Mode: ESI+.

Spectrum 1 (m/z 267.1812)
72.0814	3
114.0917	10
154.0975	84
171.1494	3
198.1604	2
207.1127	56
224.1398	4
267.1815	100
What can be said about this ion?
Low-mass fragments fit 154.0975 C7H12N3O+, 114.0917 C6H12NO+. Formula: undetermined. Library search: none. Retention 193 s.

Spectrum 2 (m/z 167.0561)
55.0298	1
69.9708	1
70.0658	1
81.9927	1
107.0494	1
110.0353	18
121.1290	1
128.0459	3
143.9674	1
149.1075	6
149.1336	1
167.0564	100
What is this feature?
C6H7N4O2+; most likely C6H6N4O2 as [M+H]+. No structure assigned. The call may need more than this one scan. Confidence 0.70. Retention 199 s.
Peak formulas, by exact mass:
- 167.0564 C6H7N4O2+ (precursor)
- 128.0459 C4H6N3O2+ (C2HN lost)
- 110.0353 C4H4N3O+ (C2H3NO lost)
Possible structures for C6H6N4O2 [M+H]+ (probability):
- 1-Methylxanthine, Cn1c(=O)[nH]c2nc[nH]c2c1=O (49%)
- something else (51%)

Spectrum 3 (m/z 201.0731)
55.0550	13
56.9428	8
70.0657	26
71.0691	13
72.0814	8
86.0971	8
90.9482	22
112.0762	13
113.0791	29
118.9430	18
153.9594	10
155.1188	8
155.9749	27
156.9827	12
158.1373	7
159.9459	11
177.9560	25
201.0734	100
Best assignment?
Formula: undetermined. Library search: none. Retention 195 s.

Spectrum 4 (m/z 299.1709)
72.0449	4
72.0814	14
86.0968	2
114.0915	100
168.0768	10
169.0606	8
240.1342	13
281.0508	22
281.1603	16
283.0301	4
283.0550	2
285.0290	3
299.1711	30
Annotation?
Ion formula probably C13H23N4O4+. Confidence 0.81. Retention 194 s.
Peak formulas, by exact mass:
- 299.1711 C13H23N4O4+ (precursor)
- 240.1342 C11H18N3O3+ (C2H5NO lost)
- 169.0606 C7H9N2O3+
- 168.0768 C7H10N3O2+
- 114.0915 C6H12NO+
- 72.0814 C4H10N+

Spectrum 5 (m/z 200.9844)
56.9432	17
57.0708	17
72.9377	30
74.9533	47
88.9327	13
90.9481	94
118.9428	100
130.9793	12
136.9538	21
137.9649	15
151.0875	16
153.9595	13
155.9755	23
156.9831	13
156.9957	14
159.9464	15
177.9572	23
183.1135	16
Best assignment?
Reads as inorganic or metal-containing ion. Confidence 0.65. Retention 190 s.

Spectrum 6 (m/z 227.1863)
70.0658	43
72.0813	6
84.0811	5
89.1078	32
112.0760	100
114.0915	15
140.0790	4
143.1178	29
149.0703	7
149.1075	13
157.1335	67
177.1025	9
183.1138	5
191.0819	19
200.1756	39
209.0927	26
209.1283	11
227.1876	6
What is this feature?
Ion formula probably C11H23N4O+. Confidence 0.51. Retention 193 s.
Peak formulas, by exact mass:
- 227.1876 C11H23N4O+ (precursor)
- 200.1756 C10H22N3O+ (HCN lost)
- 157.1335 C8H17N2O+ (C3H6N2 lost)
- 149.1075 C9H13N2+ (C2H10N2O lost)
- 143.1178 C7H15N2O+ (C4H8N2 lost)
- 114.0915 C6H12NO+
- 112.0760 C6H10NO+
- 89.1078 C4H13N2+
- 84.0811 C5H10N+
- 72.0813 C4H10N+
- 70.0658 C4H8N+

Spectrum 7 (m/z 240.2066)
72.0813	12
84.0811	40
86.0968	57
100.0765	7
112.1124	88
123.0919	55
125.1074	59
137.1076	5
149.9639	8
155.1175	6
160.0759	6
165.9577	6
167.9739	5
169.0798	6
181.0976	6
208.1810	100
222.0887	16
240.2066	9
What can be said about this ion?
Mass differences fit CH4O to 208.1810. Candidate ion formulas, none certain: C13H26N3O+, score 0.80. If right, neutral C13H25N3O, [M+H]+. Under C13H26N3O+: assigned ions: 208.1810 C12H22N3+, 155.1175 C8H15N2O+, 137.1076 C8H13N2+, 125.1074 C7H13N2+, 123.0919 C7H11N2+, 112.1124 C7H14N+, 100.0765 C5H10NO+, 86.0968 C5H12N+, 84.0811 C5H10N+, 72.0813 C4H10N+. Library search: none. Retention 187 s.

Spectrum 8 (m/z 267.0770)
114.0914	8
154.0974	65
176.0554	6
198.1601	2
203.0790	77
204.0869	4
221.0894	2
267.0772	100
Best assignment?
Ion formula probably C10H16N2NaO3S+. A better scan would help confirm this. Confidence 0.68. Retention 201 s.
Peak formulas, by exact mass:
- 267.0772 C10H16N2NaO3S+ (precursor)
- 203.0790 C9H12N2NaO2+ (CH4OS lost)
- 114.0914 C6H12NO+
Possible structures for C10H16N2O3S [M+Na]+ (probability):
- Cyclo(L-Pro-OMet), C[S+]([O-])CCC1NC(=O)C2CCCN2C1=O (26%)
- something else (74%)

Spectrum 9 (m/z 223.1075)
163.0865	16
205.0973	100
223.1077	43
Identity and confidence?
C11H15N2O3+; most likely C11H14N2O3 as [M+H]+. No structure assigned. Confidence 0.85. Retention 199 s.
Peak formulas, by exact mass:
- 223.1077 C11H15N2O3+ (precursor)
- 205.0973 C11H13N2O2+ (H2O lost)
- 163.0865 C9H11N2O+ (C2H4O2 lost)

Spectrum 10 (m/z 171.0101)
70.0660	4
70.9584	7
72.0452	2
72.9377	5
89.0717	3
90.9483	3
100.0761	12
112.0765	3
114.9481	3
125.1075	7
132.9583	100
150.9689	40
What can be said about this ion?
Reads as inorganic or metal-containing ion. Confidence 0.80. Retention 192 s.

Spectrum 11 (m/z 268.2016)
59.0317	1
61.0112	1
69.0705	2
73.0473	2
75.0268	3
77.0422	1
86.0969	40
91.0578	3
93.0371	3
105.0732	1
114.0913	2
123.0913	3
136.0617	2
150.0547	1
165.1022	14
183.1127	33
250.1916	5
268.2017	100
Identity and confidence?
Ion formula probably C14H26N3O2+. Confidence 0.68. Retention 185 s.
Peak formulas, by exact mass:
- 268.2017 C14H26N3O2+ (precursor)
- 250.1916 C14H24N3O+ (H2O lost)
- 183.1127 C9H15N2O2+ (C5H11N lost)
- 165.1022 C9H13N2O+
- 123.0913 C7H11N2+
- 114.0913 C6H12NO+
- 86.0969 C5H12N+
- 69.0705 C5H9+

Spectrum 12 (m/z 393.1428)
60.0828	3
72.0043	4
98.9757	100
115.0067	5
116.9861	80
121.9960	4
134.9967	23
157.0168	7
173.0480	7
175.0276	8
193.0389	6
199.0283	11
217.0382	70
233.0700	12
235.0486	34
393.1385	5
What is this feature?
Reads as calcium adduct ion (CaC15H29O9+). Confidence 0.76. Retention 190 s.

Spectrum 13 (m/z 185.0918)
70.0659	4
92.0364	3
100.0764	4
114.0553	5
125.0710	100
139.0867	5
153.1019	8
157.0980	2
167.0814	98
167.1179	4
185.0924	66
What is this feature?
C8H13N2O3+; most likely C8H12N2O3 as [M+H]+. No structure assigned. Confidence 0.81. Retention 187 s.
Peak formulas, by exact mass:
- 185.0924 C8H13N2O3+ (precursor)
- 167.0814 C8H11N2O2+ (H2O lost)
- 139.0867 C7H11N2O+ (CH2O2 lost)
- 125.0710 C6H9N2O+ (C2H4O2 lost)
- 114.0553 C5H8NO2+ (C3H5NO lost)
- 70.0659 C4H8N+

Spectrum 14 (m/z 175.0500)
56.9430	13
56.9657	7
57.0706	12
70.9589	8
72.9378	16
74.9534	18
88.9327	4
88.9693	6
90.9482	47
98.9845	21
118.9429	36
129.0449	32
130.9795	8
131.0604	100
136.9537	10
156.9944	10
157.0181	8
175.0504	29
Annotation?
[M+H]+ of C9H6N2O2, probably quinoxaline-2-carboxylic acid, O=C(O)c1cnc2ccccc2n1. Some main peaks are unassigned, so the spectrum may be mixed. Retention 190 s.

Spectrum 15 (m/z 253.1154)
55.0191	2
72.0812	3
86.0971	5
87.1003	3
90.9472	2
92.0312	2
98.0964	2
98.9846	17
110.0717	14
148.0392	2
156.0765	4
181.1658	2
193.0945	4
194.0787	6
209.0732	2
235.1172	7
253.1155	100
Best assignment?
C10H18N2NaO4+; most likely C10H18N2O4 as [M+Na]+. No structure assigned. Likely class: Carboxylic acids and derivatives. This ion alone may not settle the call. Confidence 0.89. Retention 193 s.
Peak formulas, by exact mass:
- 253.1155 C10H18N2NaO4+ (precursor)
- 194.0787 C8H13NNaO3+ (C2H5NO lost)
- 193.0945 C8H14N2NaO2+ (C2H4O2 lost)
- 148.0392 C8H6NO2+
- 98.0964 C6H12N+
- 86.0971 C5H12N+
- 72.0812 C4H10N+

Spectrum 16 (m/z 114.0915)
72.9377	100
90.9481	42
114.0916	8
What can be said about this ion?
Ion formula C6H12NO+; adduct and structure open. Possibly formed in the source. Some main peaks are unassigned, so the spectrum may be mixed. Retention 195 s.

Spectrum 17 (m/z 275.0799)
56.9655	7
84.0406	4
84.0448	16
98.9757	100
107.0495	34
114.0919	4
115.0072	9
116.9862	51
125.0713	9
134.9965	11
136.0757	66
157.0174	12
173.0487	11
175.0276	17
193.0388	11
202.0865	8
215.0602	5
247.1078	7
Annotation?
Low-mass fragments fit 136.0757 C8H10NO+, 125.0713 C6H9N2O+, 107.0495 C7H7O+, 84.0448 C4H6NO+. Possible markers: 136.0757 (tyrosine immonium), 84.0448 (glutamate or glutamine fragment). Formula: undetermined. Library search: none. Retention 191 s.

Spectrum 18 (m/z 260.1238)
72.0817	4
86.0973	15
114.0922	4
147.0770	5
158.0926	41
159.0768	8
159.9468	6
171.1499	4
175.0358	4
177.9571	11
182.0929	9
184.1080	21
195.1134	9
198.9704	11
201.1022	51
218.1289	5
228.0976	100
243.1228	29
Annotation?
C10H18N3O5+; most likely C10H17N3O5 as [M+H]+. No structure assigned. Confidence 0.75. Retention 190 s.
Peak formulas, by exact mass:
- 243.1228 C10H17N3O4+•
- 228.0976 C9H14N3O4+ (CH4O lost)
- 184.1080 C8H14N3O2+ (C2H4O3 lost)
- 182.0929 C8H12N3O2+ (C2H6O3 lost)
- 175.0358 C5H7N2O5+ (C5H11N lost)
- 159.0768 C6H11N2O3+
- 158.0926 C6H12N3O2+
- 147.0770 C5H11N2O3+
- 114.0922 C6H12NO+
- 86.0973 C5H12N+
Possible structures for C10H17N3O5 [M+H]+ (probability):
- COC(=O)NN1C(=O)C(C)C1C1NCC(O)C1O (11%)
- something else (89%)

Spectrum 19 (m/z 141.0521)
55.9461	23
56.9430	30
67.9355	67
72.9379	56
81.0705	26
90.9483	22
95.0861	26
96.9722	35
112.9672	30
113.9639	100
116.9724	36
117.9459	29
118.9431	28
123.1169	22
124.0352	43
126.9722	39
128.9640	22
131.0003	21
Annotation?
Formula: undetermined. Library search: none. Retention 191 s.

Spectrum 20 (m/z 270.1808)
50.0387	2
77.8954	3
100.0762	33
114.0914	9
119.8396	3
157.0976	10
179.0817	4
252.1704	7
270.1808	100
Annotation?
C13H24N3O3+; most likely C13H23N3O3 as [M+H]+. No structure assigned. Confidence 0.74. Retention 199 s.
Peak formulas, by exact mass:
- 270.1808 C13H24N3O3+ (precursor)
- 252.1704 C13H22N3O2+ (H2O lost)
- 157.0976 C7H13N2O2+
- 114.0914 C6H12NO+
- 100.0762 C5H10NO+

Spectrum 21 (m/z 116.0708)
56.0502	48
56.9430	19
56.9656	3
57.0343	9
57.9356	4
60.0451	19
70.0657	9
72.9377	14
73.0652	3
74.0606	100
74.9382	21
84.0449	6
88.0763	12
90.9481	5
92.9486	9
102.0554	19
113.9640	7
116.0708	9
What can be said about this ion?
C5H10NO2+; most likely C5H9NO2 as [M+H]+. No structure assigned. Confidence 0.88. Retention 199 s.
Peak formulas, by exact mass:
- 116.0708 C5H10NO2+ (precursor)
- 102.0554 C4H8NO2+ (CH2 lost)
- 88.0763 C4H10NO+ (CO lost)
- 84.0449 C4H6NO+ (CH4O lost)
- 74.0606 C3H8NO+ (C2H2O lost)
- 70.0657 C4H8N+ (CH2O2 lost)
- 60.0451 C2H6NO+ (C3H4O lost)
- 57.0343 C3H5O+ (C2H5NO lost)
- 56.0502 C3H6N+ (C2H4O2 lost)

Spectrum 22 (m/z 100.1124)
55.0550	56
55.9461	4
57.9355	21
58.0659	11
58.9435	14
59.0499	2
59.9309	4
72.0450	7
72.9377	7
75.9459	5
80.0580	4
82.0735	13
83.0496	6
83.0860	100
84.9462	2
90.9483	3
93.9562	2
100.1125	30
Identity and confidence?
Ion formula probably C6H14N+. The call may need more than this one scan. Confidence 0.78. Retention 188 s.
Peak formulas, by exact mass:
- 100.1125 C6H14N+ (precursor)
- 83.0860 C6H11+ (NH3 lost)
- 58.0659 C3H8N+ (C3H6 lost)
- 55.0550 C4H7+ (C2H7N lost)

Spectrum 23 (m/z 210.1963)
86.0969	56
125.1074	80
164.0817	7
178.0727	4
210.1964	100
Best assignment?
Ion formula probably C12H24N3+. Confidence 0.81. Retention 195 s.
Peak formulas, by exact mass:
- 210.1964 C12H24N3+ (precursor)
- 125.1074 C7H13N2+ (C5H11N lost)
- 86.0969 C5H12N+

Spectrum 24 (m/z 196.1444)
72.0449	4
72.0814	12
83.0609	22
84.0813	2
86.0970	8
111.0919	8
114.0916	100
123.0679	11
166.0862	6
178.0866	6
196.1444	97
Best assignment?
Candidate ion formulas, none certain: C10H18N3O+, score 0.88. If right, neutral C10H17N3O, [M+H]+. Under C10H18N3O+: peaks explained: 114.0916 C6H12NO+, 111.0919 C6H11N2+, 86.0970 C5H12N+, 83.0609 C4H7N2+, 72.0814 C4H10N+, 72.0449 C3H6NO+. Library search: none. Retention 185 s.

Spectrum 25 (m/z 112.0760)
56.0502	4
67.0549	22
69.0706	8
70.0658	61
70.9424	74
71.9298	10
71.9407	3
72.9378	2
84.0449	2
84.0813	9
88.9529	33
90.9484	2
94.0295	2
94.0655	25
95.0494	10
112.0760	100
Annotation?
Ion formula C6H10NO+; adduct and structure open. Confidence 0.96. Retention 185 s.
Peak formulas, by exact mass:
- 112.0760 C6H10NO+ (precursor)
- 95.0494 C6H7O+ (NH3 lost)
- 94.0655 C6H8N+ (H2O lost)
- 84.0813 C5H10N+ (CO lost)
- 70.0658 C4H8N+ (C2H2O lost)
- 69.0706 C5H9+ (HNCO lost)
- 67.0549 C5H7+ (CH3NO lost)
- 56.0502 C3H6N+ (C3H4O lost)
Possible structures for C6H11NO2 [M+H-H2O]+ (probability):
- vigabatrin, C=CC(N)CCC(=O)O (17%)
- something else (83%)

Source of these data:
Source: Caenorhabditis elegans
Acquired on: Q Exactive HF
Material: spent medium (exo-metabolome)
Method: MS2 acquisition: top5
Genotype: wild type (N2)
Title: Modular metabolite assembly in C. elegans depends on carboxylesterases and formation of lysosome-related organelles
